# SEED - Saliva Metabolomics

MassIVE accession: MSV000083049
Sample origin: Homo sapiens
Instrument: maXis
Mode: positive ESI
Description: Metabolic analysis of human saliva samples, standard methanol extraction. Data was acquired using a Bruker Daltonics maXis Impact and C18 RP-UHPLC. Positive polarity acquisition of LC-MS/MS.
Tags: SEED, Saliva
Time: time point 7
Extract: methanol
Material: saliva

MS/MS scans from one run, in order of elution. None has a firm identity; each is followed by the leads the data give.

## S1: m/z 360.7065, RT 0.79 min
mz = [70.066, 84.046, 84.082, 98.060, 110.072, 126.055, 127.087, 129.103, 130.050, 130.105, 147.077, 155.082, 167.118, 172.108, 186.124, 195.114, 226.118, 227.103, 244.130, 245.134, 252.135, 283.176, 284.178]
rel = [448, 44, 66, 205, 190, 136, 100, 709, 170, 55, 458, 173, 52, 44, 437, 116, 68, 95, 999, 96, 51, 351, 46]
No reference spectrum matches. No confident formula. Low-mass fragments fit 84.082 C5H10N+, 70.066 C4H8N+. Often a marker: 70.066 (proline immonium); isomers are possible.

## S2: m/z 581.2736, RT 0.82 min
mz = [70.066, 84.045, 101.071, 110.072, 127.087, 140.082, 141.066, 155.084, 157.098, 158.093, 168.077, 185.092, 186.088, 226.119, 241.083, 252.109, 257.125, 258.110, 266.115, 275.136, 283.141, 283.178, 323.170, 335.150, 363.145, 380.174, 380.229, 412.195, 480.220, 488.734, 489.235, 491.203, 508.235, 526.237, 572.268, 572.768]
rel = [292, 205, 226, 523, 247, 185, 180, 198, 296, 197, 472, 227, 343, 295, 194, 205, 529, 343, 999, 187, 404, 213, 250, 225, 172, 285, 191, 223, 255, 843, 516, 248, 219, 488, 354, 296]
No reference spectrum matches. No confident formula. Low-mass fragments fit 101.071 C4H9N2O+, 84.045 C4H6NO+, 70.066 C4H8N+. Often a marker: 84.045 (glutamate or glutamine fragment), 70.066 (proline immonium); isomers are possible.

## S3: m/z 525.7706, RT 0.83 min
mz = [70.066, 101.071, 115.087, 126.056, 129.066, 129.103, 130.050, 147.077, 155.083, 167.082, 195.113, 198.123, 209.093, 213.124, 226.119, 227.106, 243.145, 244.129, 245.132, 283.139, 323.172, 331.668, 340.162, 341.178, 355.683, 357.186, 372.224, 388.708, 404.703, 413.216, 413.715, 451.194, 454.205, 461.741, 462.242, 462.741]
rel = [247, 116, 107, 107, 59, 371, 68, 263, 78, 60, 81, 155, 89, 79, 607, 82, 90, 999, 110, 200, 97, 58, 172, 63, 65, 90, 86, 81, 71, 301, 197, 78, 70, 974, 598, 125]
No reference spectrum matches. No confident formula. Low-mass fragments fit 126.056 C6H8NO2+, 115.087 C5H11N2O+, 101.071 C4H9N2O+, 70.066 C4H8N+. Often a marker: 70.066 (proline immonium); isomers are possible.

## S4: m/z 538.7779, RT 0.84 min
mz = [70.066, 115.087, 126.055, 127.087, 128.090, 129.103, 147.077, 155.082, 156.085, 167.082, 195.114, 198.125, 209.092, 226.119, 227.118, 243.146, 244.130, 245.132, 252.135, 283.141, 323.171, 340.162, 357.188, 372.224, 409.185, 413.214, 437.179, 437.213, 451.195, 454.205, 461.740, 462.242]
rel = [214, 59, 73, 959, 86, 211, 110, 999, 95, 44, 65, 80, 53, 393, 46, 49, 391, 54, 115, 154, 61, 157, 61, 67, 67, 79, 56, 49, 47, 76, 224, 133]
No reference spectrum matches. No confident formula. Low-mass fragments fit 115.087 C5H11N2O+, 70.066 C4H8N+. Often a marker: 70.066 (proline immonium); isomers are possible.

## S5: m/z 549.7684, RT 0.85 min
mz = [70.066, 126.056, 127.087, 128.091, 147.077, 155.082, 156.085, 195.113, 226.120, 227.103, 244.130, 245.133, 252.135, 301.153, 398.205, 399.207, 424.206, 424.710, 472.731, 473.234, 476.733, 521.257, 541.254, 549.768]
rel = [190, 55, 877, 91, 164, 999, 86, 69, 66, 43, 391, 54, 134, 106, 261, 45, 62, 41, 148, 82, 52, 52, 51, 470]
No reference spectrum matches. No confident formula. Low-mass fragments fit 126.056 C6H8NO2+, 70.066 C4H8N+. Often a marker: 70.066 (proline immonium); isomers are possible.

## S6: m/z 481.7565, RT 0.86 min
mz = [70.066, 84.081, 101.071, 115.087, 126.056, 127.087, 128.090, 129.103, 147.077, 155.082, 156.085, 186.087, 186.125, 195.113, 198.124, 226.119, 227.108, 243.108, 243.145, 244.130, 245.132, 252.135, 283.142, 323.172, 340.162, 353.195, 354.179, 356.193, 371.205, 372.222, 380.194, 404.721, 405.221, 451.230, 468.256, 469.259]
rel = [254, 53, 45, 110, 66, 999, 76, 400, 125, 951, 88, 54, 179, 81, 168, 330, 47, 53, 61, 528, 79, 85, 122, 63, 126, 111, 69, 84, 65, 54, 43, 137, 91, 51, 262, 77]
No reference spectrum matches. No confident formula. Low-mass fragments fit 115.087 C5H11N2O+, 84.081 C5H10N+, 70.066 C4H8N+. Often a marker: 70.066 (proline immonium); isomers are possible.

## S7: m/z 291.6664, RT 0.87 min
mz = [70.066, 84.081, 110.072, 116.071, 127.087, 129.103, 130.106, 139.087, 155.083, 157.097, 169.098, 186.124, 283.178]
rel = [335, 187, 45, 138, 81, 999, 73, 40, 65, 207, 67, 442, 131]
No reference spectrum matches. No confident formula. Low-mass fragments fit 84.081 C5H10N+, 70.066 C4H8N+. Often a marker: 84.081 (lysine or pipecolate immonium), 70.066 (proline immonium); isomers are possible.

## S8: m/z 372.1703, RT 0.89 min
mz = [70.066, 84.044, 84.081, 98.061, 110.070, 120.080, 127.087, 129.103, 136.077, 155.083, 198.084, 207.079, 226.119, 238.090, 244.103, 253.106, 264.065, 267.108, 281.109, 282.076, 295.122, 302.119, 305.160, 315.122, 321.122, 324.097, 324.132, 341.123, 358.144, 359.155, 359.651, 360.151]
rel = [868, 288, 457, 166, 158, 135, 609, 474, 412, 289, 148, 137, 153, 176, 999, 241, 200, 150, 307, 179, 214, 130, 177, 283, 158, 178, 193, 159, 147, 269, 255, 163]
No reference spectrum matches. No confident formula. Losses from the precursor: C3H9NO2 to 281.109. Low-mass fragments fit 84.081 C5H10N+, 70.066 C4H8N+. Often a marker: 84.081 (lysine or pipecolate immonium), 70.066 (proline immonium); isomers are possible.

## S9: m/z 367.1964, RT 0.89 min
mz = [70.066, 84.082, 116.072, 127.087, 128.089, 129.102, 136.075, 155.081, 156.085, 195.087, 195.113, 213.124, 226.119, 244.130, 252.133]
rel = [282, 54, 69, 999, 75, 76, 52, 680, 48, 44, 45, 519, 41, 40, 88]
Likely NCC(=O)N1CCCC1C(=O)N1CCCC1C(=O)N1CCCC1C(=O)O or a close isomer (C17H26N4O5, [M+H]+). Class: Polypeptides.
Peak formulas, by exact mass: 252.133: C12H18N3O3+ | 244.130: C10H18N3O4+ | 226.119: C10H16N3O3+ | 213.124: C10H17N2O3+ | 195.113: C10H15N2O2+ | 195.087: C8H11N4O2+ | 136.075: C8H10NO+ | 129.102: C6H13N2O+ | 127.087: C6H11N2O+ | 116.072: C5H10NO2+ | 84.082: C5H10N+ | 70.066: C4H8N+
Candidates for C17H26N4O5 [M+H]+, with the chance of each: NCC(=O)N1CCCC1C(=O)N1CCCC1C(=O)N1CCCC1C(=O)O 77% | none of these 23%

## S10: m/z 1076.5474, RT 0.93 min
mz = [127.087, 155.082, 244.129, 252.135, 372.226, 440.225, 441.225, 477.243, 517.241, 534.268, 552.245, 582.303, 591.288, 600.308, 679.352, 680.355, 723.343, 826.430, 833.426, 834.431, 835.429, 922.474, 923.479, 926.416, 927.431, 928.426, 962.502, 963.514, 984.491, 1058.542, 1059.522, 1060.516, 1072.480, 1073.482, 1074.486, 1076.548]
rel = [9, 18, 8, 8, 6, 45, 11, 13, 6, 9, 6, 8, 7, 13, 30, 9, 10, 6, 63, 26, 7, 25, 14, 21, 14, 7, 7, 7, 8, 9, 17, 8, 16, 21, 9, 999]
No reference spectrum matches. No confident formula. Losses from the precursor: NH3 to 1059.522, H2O to 1058.542.

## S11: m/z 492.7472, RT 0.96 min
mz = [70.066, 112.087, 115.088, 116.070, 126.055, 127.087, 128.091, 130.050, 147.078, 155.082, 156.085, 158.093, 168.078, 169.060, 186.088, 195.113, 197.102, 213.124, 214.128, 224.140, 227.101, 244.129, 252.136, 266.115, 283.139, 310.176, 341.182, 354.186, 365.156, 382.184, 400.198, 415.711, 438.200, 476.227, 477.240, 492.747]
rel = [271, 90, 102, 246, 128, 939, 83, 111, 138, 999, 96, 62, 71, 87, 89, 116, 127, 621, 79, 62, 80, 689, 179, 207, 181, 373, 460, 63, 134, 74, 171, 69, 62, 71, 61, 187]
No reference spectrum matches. No confident formula. Low-mass fragments fit 116.070 C5H10NO2+, 115.088 C5H11N2O+, 70.066 C4H8N+. Often a marker: 70.066 (proline immonium); isomers are possible.

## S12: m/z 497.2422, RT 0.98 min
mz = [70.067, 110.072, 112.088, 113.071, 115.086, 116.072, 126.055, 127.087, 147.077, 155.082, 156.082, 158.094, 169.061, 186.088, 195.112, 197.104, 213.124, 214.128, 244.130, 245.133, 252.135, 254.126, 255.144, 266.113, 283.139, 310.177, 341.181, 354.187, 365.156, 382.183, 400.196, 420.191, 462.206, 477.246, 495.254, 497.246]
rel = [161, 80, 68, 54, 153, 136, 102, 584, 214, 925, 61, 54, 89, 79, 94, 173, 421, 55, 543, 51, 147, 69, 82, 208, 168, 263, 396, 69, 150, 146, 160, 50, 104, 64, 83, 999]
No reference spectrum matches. No confident formula. Losses from the precursor: H2O + NH3 to 462.206. Low-mass fragments fit 116.072 C5H10NO2+, 115.086 C5H11N2O+, 70.067 C4H8N+. Often a marker: 70.067 (proline immonium); isomers are possible.

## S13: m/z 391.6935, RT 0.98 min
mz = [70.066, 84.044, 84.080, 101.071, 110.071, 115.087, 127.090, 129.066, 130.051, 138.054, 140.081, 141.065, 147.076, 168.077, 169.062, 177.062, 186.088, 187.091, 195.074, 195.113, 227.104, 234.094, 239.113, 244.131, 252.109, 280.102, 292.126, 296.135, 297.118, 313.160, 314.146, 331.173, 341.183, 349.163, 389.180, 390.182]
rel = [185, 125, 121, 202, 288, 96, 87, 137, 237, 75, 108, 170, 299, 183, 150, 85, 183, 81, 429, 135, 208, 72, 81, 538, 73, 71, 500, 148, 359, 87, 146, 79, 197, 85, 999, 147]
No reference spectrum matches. No confident formula. Low-mass fragments fit 115.087 C5H11N2O+, 101.071 C4H9N2O+, 84.080 C5H10N+, 70.066 C4H8N+. Often a marker: 70.066 (proline immonium); isomers are possible.

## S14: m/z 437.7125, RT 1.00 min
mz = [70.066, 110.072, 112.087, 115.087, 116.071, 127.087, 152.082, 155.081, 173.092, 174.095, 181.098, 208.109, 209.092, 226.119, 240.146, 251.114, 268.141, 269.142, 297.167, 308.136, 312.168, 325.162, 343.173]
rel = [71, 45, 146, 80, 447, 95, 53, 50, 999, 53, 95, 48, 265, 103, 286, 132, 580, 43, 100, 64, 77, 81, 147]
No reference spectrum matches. No confident formula. Low-mass fragments fit 116.071 C5H10NO2+, 115.087 C5H11N2O+, 70.066 C4H8N+.

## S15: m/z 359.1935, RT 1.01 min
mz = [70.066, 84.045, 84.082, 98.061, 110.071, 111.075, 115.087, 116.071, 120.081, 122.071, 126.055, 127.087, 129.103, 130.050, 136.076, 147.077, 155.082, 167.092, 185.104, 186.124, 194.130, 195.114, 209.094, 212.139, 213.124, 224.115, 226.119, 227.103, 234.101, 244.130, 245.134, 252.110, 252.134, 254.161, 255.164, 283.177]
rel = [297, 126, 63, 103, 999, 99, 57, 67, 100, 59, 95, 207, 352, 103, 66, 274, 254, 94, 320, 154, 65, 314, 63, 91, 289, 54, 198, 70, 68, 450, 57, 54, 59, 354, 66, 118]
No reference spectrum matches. No confident formula. Low-mass fragments fit 120.081 C8H10N+, 116.071 C5H10NO2+, 115.087 C5H11N2O+, 84.082 C5H10N+, 84.045 C4H6NO+, 70.066 C4H8N+. Often a marker: 70.066 (proline immonium); isomers are possible.

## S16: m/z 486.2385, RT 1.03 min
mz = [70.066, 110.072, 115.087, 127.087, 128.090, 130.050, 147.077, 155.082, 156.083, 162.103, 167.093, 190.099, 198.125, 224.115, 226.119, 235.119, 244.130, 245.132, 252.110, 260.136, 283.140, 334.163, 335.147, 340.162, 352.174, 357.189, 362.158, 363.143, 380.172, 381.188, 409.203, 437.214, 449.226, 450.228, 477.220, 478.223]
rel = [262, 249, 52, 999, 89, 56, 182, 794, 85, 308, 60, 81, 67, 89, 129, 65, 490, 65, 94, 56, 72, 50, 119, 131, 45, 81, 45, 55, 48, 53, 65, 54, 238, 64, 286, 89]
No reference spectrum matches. No confident formula. Low-mass fragments fit 130.050 C5H8NO3+, 115.087 C5H11N2O+, 70.066 C4H8N+. Often a marker: 70.066 (proline immonium); isomers are possible.
